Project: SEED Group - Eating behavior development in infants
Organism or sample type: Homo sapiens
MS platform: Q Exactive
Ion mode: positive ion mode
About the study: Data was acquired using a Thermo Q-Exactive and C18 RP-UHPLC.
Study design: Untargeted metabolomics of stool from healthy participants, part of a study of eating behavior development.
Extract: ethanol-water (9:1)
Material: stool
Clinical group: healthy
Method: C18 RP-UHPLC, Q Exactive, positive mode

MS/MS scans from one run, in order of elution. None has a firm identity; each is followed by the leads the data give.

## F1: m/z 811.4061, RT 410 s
67.0546:693[C5H7+] 71.0858:248[C5H11+] 79.0544:780[C6H7+] 81.0700:890[C6H9+] 87.0442:592[C4H7O2+] 89.0598:999[C4H9O2+] 91.0542:759[C7H7+] 93.0699:914[C7H9+] 95.0855:988[C7H11+] 105.0699:700[C8H9+] 107.0856:634[C8H11+] 109.1013:295[C8H13+] 117.0697:422[C9H9+] 119.0856:880[C9H11+] 121.1012:684[C9H13+] 129.0697:322[C10H9+] 131.0856:682[C10H11+] 133.0862:444 133.1012:535 135.1168:255[C10H15+] 143.0859:252[C11H11+] 145.1012:630[C11H13+] 147.1169:547[C11H15+] 157.1012:380[C12H13+] 159.1169:415[C12H15+] 161.1326:263[C12H17+] 171.1167:418[C13H15+] 173.1328:331[C13H17+] 183.1171:245[C14H15+] 185.1324:329[C14H17+] 187.1481:241[C14H19+] 451.2811:277[C27H40NaO4+] 511.3040:295[C29H44NaO6+] 571.3260:222[C31H48NaO8+] 631.3488:221 811.4111:303[precursor]
ID: Tentative composition C39H64NaO16+. Another ion of the same compound would help confirm this.

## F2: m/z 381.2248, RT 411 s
57.0704:62[C4H9+] 67.0546:132[C5H7+] 69.0703:26 71.0858:61[C5H11+] 73.0287:77[C3H5O2+] 81.0700:207[C6H9+] 83.0104:40[C2H4NaO2+] 83.0858:41[C6H11+] 85.1013:42[C6H13+] 89.0598:163[C4H9O2+] 95.0855:583[C7H11+] 97.1013:53[C7H13+] 109.1012:320[C8H13+] 123.1168:171[C9H15+] 133.0860:83 137.1327:33 179.1794:256[C13H23+] 195.1227:82[C8H19O5+ loss of C11H15NaO] 239.2008:36[C15H27O2+ loss of C4H7NaO4] 261.1825:35[C15H26NaO2+ loss of C4H8O4] 321.2066:699[C19H29O4+ loss of H5NaO2] 322.2123:166 339.2209:844 340.2242:314 357.2316:427 358.2349:158 375.2412:36 381.2243:999[precursor]
ID: Ion C19H34NaO6+, likely [M+Na]+ of C19H34O6; structure open.
Candidates for C19H34O6 [M+Na]+, with the chance of each: CCCCCCCCCCC(OC(C)=O)C(COC(C)=O)OC(C)=O (in silico) 0.10; (8,10-diacetyloxy-5,7,9-trimethyldecyl) acetate, CC(=O)OCCCCC(C)CC(C)C(OC(C)=O)C(C)COC(C)=O 0.07; 2,2-bis(acetyloxymethyl)undecyl acetate, CCCCCCCCCC(COC(C)=O)(COC(C)=O)COC(C)=O 0.03; none of these 0.80

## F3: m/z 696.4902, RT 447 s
55.0548:71[C4H7+] 57.0704:134[C4H9+] 67.0546:154[C5H7+] 69.0703:87[C5H9+] 71.0858:219[C5H11+] 73.0287:176[C3H5O2+] 73.0653:89[C4H9O+] 79.0545:137[C6H7+] 81.0700:208[C6H9+] 85.1012:134[C6H13+] 87.0441:365[C4H7O2+] 89.0597:999[C4H9O2+] 91.0544:100[C7H7+] 93.0701:211[C7H9+] 95.0855:260[C7H11+] 102.0678:79 105.0699:130[C8H9+] 107.0853:175[C8H11+] 109.1012:171[C8H13+] 117.0701:88[C9H9+] 119.0856:146[C9H11+] 121.0651:100[C8H9O+] 121.1011:126[C9H13+] 131.0856:102[C10H11+] 133.0860:568 133.1008:106 145.1015:72[C11H13+] 147.1172:69[C11H15+] 149.1328:73[C11H17+] 161.1331:83[C12H17+] 171.1024:135[C9H15O3+] 177.1122:214[C8H17O4+] 215.1279:229[C11H19O4+] 227.2007:712[C14H27O2+] 353.3047:120[C22H41O3+] 636.3812:76
ID: Ion C35H70NO12+, likely [M+NH4]+ of C35H66O12; structure open.
Candidates for C35H66O12 [M+NH4]+, with the chance of each: CCCCCCCCCCCC(=O)OCCOCCOCCOCCOCCOCCOCCOC(=O)CCCCCCCC(=O)O (in silico) 0.14; C#CCOCCOCCOCCOCCOCCOCCOCCOCCOCCOCCOC(=O)CCCCCCCCCCC 0.04; none of these 0.82

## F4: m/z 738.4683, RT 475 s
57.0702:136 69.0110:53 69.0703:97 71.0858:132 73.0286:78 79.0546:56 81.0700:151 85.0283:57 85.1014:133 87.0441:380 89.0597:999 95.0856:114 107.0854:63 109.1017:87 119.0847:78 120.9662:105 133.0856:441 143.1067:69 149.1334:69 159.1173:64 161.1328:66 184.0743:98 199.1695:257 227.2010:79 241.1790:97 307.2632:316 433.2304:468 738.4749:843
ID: Fragments with one fitting formula: 161.1328 C12H17+, 159.1173 C12H15+, 143.1067 C8H15O2+, 109.1017 C8H13+, 107.0854 C8H11+, 95.0856 C7H11+, 89.0597 C4H9O2+, 87.0441 C4H7O2+, 85.1014 C6H13+, 85.0283 C4H5O2+, 81.0700 C6H9+, 79.0546 C6H7+, 73.0286 C3H5O2+, 71.0858 C5H11+, 69.0703 C5H9+, 57.0702 C4H9+. Possible markers: 89.0597 (polyethylene glycol unit).

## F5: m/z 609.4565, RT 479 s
89.0597:118[C4H9O2+] 133.0859:57 283.2627:999[C18H35O2+] 284.2659:105
ID: [M+H]+ of C32H64O10; probably CCCCCCCCCCCCCCCC(=O)OCCOCCOCCOCCOCCOCCOCCOCCO or a near isomer. Likely class: Fatty Acyls.
Candidates for C32H64O10 [M+H]+, with the chance of each: CCCCCCCCCCCCCCCC(=O)OCCOCCOCCOCCOCCOCCOCCOCCO 0.73; none of these 0.27

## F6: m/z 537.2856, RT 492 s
57.0703:6[C4H9+] 59.0496:7[C3H7O+] 81.0698:5[C6H9+] 87.0442:7[C4H7O2+] 89.0596:26 117.0895:5 133.0856:12 174.7919:5 227.2010:22[C14H27O2+] 255.2303:20 283.2626:31 407.2316:6[C25H31N2O3+ loss of C8H6N2] 435.2174:9[C28H27N4O+ loss of C5H10O2] 436.2600:28 437.2682:47[C29H33N4+ loss of C4H4O3] 438.2746:7 449.2322:41[C29H29N4O+ loss of C4H8O2] 465.2977:7 508.2489:11[C31H32N4O3+•] 509.2916:70[C32H37N4O2+ loss of CO] 510.2916:5 519.2697:8 537.2850:999[precursor]
ID: Tentative composition C33H37N4O3+.
Candidates for C33H36N4O3 [M+H]+, with the chance of each: C=Cc1c(C)c2cc3nc(c(C)c4nc(cc5[nH]c(cc1[nH]2)c(C)c5CC)C(C)=C4)C(CCC(=O)OC=O)C3C 0.10; none of these 0.90

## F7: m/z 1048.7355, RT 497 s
57.0704:126[C4H9+] 67.0544:112[C5H7+] 71.0859:55[C5H11+] 73.0286:38 79.0542:39 81.0700:72[C6H9+] 87.0438:116[C4H7O2+] 89.0597:309[C4H9O2+] 91.0540:72[C7H7+] 93.0700:67[C7H9+] 95.0855:69[C7H11+] 105.0699:52[C8H9+] 107.0854:59[C8H11+] 109.1012:47[C8H13+] 117.0694:50[C9H9+] 117.0907:33 119.0854:54[C9H11+] 121.0652:36 121.1012:56[C9H13+] 129.0700:45[C10H9+] 131.0858:46[C10H11+] 133.0862:203 135.1168:33 145.1011:43[C11H13+] 171.0949:32 171.1381:900[C10H19O2+] 175.1499:34 177.1119:41[C8H17O4+] 227.2007:999[C14H27O2+] 261.7262:33
ID: Ion C52H106NO19+, likely [M+NH4]+ of C52H102O19; structure open.
Candidates for C52H102O19 [M+NH4]+, with the chance of each: CCCCCCCCCCCC(=O)OCCOCCOCCOCCOCCOCCOCCOCCOCCOCCOCCOCCOCCOCCOCCOCCOC(=O)CCCCCCC (in silico) 0.19; none of these 0.81

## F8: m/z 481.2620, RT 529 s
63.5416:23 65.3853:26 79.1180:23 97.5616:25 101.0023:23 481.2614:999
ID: Tentative composition C20H42NaO11+. Another ion of the same compound would help confirm this.

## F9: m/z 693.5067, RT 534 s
57.0704:77[C4H9+] 59.0496:120[C3H7O+] 71.0859:31 73.0650:67[C4H9O+] 81.0701:32 87.0443:34 89.0597:168 95.0857:34 133.0862:89 199.1330:171[C11H19O3+] 227.1780:34 227.2007:999[C14H27O2+] 228.2047:122 283.2613:192 284.2658:34 311.2930:82
ID: Tentatively cholic acid-C18:2, CCCCCC=CCC=CCCCCCCCC(=O)OC1CCC2(C)C(C1)CC(O)C1C2CC(O)C2(C)C(C(C)CCC(=O)O)CCC12 or a related isomer (C42H70O6, [M+Na]+). A better scan would help confirm this.
Candidates for C42H70O6 [M+Na]+, with the chance of each: cholic acid-C18:2, CCCCCC=CCC=CCCCCCCCC(=O)OC1CCC2(C)C(C1)CC(O)C1C2CC(O)C2(C)C(C(C)CCC(=O)O)CCC12 0.35; none of these 0.65

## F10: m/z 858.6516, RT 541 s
89.0597:256[C4H9O2+] 133.0859:145 177.1122:33 339.3258:999[C22H43O2+] 340.3294:111
ID: Ion C44H92NO14+, likely [M+NH4]+ of C44H88O14; structure open.
Candidates for C44H88O14 [M+NH4]+, with the chance of each: CCCCCCCCCCCCCCCCCCCC(=O)OCCOCCOCCOCCOCCOCCOCCOCCOCCOCCOCCOCCO (in silico) 0.18; CCCCCCCCC=CCCCCCCCCOCCOCCOCCOCCOCCOCCOCCOCCOCCOCCOCCOCCOCCO (in silico) 0.03; none of these 0.79

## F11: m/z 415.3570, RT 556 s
73.0284:82[C3H5O2+] 89.0597:339 95.0854:45[C7H11+] 133.0859:216 147.9212:49 149.0951:53 151.0754:999[C9H11O2+] 177.0909:290[C11H13O2+] 191.1062:217[C12H15O2+] 205.1229:174[C13H17O2+] 232.9934:40 332.3626:41
ID: Tentative composition C28H47O2+. Likely class: Prenol lipids.
Candidates for C28H46O2 [M+H]+, with the chance of each: CC(C)=CCCC(C)CCCC(C)CCCC1(C)CCc2c(C)c(O)cc(C)c2O1 0.20; CC(=CCCC1(C)CCc2cc(O)c(C)c(C)c2O1)CCCC(C)CCCC(C)C 0.20; none of these 0.60
